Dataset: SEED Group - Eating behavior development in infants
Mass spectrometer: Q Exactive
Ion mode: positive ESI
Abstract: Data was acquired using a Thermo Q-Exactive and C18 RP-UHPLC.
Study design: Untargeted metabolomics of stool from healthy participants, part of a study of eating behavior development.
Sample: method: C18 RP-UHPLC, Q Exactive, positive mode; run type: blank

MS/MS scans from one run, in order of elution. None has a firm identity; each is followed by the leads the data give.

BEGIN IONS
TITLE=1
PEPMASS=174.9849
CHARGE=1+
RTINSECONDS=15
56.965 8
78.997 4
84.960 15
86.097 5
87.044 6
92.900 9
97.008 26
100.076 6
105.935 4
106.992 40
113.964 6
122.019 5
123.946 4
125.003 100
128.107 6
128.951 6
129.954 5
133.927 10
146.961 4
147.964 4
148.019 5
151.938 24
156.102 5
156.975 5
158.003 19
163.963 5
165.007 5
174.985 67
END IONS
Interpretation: No confident match or formula.

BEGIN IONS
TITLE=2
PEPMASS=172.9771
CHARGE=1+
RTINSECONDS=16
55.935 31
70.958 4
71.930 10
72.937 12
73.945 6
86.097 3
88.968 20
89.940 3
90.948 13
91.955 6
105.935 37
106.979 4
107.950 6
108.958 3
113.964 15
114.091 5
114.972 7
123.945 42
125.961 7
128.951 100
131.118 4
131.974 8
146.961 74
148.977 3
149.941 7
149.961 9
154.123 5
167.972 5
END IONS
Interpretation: Reads as inorganic or metal-containing ion. Estimated probability 0.80.

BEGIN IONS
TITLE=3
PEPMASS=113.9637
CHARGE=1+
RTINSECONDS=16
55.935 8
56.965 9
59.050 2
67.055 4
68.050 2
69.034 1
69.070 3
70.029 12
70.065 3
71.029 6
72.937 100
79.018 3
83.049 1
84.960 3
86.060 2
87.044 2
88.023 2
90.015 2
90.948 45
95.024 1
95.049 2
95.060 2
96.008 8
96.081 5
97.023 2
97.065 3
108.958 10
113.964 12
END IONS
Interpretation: Likely iron adduct ion: FeC2H4NO+. Estimated probability 0.97.

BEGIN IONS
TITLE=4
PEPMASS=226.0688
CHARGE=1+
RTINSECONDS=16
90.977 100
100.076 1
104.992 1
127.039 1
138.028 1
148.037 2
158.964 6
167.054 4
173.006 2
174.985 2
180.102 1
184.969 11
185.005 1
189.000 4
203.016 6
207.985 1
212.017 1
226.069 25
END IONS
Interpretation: Ion formula probably C8H13NNaO5+. A better scan would help confirm this. Some main peaks are unassigned, so the spectrum may be mixed.

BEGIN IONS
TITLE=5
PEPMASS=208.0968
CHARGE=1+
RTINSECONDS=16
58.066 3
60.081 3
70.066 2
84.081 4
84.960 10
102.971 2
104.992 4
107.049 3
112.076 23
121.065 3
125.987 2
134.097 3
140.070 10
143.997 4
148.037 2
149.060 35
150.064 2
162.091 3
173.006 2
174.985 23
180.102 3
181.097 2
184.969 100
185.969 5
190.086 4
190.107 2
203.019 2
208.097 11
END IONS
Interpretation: Peaks explained: 149.060 C9H9O2+, 112.076 C6H10NO+. Ion formula C11H14NO3+; adduct and structure open. Some main peaks are unassigned, so the spectrum may be mixed.

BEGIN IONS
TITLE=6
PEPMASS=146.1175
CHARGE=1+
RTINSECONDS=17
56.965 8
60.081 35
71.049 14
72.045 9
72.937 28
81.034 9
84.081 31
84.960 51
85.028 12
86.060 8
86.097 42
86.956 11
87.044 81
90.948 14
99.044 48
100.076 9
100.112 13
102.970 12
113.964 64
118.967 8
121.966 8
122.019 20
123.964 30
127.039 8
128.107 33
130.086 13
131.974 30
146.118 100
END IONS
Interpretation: Losses from the precursor: H2O to 128.107, CH2O2 to 100.112, C3H9N to 87.044, C2H4O2 to 86.097. Fragment formulas: 87.044 C4H7O2+, 86.097 C5H12N+, 60.081 C3H10N+. Ion formula C7H16NO2+; adduct and structure open.

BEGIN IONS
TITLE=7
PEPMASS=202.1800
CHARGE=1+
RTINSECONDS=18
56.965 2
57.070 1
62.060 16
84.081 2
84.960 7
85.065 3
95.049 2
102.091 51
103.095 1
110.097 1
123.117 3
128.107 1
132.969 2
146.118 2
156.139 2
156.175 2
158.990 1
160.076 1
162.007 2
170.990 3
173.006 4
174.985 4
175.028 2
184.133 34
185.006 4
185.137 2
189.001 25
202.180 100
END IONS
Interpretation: Fragment formulas: 102.091 C5H12NO+, 62.060 C2H8NO+. Tentatively 4-Hydroxy-1-(2-hydroxyethyl)-2,2,6,6-tetramethylpiperidine, CC1(C)CC(O)CC(C)(C)N1CCO or a related isomer (C11H23NO2, [M+H]+). Estimated probability 0.58.
Chance of each structure for C11H23NO2 [M+H]+: 4-Hydroxy-1-(2-hydroxyethyl)-2,2,6,6-tetramethylpiperidine, CC1(C)CC(O)CC(C)(C)N1CCO, p=0.46 | 1-hydroxy-2,2,6-trimethyl-6-propylpiperidin-4-ol, CCCC1(C)CC(O)CC(C)(C)N1O, p=0.09 | 1-(2-hydroxyethyl)-2,2,5,5-tetramethylpiperidin-4-ol, CC1(C)CN(CCO)C(C)(C)CC1O, p=0.07 | 1-(2-hydroxyethyl)-2,2,6,6-tetramethylpiperidin-3-ol, CC1(C)CCC(O)C(C)(C)N1CCO, p=0.04 | 1-(2-hydroxyethyl)-2,2,5,6-tetramethylpiperidin-4-ol, CC1C(O)CC(C)(C)N(CCO)C1C, p=0.04 | other, p=0.30

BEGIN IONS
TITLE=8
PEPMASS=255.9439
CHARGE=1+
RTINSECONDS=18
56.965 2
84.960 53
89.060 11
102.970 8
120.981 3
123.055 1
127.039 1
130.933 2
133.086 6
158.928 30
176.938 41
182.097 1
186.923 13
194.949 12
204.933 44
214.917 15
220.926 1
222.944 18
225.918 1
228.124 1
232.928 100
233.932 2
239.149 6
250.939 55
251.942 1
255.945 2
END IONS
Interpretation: Reads as inorganic or metal-containing ion. Estimated probability 0.80.

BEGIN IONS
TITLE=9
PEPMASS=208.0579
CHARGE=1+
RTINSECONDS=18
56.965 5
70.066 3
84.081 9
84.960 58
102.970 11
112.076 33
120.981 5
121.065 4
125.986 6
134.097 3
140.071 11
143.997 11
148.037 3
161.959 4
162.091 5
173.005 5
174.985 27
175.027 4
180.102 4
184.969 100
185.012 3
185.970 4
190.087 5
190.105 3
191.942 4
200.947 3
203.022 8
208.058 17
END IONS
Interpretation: Ion formula C8H11NNaO4+; adduct and structure open. This ion alone may not settle the call. Some main peaks are unassigned, so the spectrum may be mixed.

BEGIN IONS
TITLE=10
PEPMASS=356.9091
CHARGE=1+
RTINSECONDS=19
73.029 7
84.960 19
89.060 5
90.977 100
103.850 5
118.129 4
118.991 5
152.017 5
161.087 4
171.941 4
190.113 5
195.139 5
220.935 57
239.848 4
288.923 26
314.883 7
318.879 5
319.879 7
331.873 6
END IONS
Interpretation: Fragments with one fitting formula: 89.060 C4H9O2+, 73.029 C3H5O2+.

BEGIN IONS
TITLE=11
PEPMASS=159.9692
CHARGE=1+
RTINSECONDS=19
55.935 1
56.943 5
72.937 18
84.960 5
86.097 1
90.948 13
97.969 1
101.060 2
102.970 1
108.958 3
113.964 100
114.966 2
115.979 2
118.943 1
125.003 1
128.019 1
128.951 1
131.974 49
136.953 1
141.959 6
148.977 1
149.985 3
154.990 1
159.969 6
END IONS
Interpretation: Reads as inorganic or metal-containing ion. Estimated probability 0.80.

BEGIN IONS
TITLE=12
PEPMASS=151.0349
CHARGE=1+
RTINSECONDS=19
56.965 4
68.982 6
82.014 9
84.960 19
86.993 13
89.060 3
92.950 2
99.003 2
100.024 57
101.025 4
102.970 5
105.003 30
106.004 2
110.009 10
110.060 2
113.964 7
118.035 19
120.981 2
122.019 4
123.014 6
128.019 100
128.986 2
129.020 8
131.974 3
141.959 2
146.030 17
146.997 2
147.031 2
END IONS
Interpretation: Likely magnesium adduct ion: MgC5H7N2O2+. A better scan would help confirm this. Estimated probability 0.77.

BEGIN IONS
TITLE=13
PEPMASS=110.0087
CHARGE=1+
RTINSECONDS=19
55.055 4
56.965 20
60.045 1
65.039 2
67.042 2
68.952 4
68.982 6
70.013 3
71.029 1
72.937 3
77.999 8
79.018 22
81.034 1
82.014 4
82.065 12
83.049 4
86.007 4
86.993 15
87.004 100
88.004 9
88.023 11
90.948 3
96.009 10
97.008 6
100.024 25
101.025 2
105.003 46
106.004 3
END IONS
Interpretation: Likely magnesium adduct ion: MgC3H4NO2+. Estimated probability 0.94.

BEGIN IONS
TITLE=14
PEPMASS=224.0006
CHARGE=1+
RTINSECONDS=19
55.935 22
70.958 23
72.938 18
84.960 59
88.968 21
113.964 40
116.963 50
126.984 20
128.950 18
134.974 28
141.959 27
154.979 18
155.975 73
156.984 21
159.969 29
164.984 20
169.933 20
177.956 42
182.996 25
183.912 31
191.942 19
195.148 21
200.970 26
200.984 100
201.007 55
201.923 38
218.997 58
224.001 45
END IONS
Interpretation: Reads as inorganic or metal-containing ion. Estimated probability 0.80.

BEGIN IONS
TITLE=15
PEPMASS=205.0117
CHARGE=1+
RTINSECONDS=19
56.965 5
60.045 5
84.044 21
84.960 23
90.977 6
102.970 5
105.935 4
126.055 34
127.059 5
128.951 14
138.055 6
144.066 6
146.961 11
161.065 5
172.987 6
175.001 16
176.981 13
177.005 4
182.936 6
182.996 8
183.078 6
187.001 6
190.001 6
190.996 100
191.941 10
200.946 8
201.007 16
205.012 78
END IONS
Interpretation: Losses from the precursor: C2H4 to 176.981, CH2O to 175.001. Fragments with one fitting formula: 126.055 C6H8NO2+.

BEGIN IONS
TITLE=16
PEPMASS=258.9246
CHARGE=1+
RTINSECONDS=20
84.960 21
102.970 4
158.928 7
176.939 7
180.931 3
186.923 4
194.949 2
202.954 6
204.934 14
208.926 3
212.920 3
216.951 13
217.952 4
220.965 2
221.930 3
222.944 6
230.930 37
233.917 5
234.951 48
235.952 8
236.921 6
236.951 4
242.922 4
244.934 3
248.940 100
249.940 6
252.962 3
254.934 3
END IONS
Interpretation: Reads as inorganic or metal-containing ion. Estimated probability 0.80.

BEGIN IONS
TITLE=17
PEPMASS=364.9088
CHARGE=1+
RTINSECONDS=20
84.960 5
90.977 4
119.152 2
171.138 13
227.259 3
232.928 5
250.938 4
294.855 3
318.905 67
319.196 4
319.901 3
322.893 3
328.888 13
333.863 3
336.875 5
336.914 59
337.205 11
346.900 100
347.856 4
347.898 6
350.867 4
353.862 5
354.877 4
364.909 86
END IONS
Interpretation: Reads as inorganic or metal-containing ion. Estimated probability 0.80.

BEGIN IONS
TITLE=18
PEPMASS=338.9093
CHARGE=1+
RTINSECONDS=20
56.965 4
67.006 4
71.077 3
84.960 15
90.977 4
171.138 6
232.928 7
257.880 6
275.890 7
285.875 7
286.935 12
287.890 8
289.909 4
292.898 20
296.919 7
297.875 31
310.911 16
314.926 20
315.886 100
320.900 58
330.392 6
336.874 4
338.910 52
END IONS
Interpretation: Reads as inorganic or metal-containing ion. Estimated probability 0.80.

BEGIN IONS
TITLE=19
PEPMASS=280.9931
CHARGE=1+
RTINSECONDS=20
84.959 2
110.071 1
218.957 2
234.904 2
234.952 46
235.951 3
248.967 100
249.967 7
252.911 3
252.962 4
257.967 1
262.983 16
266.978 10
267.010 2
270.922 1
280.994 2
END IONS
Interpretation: Reads as inorganic or metal-containing ion. Estimated probability 0.80.
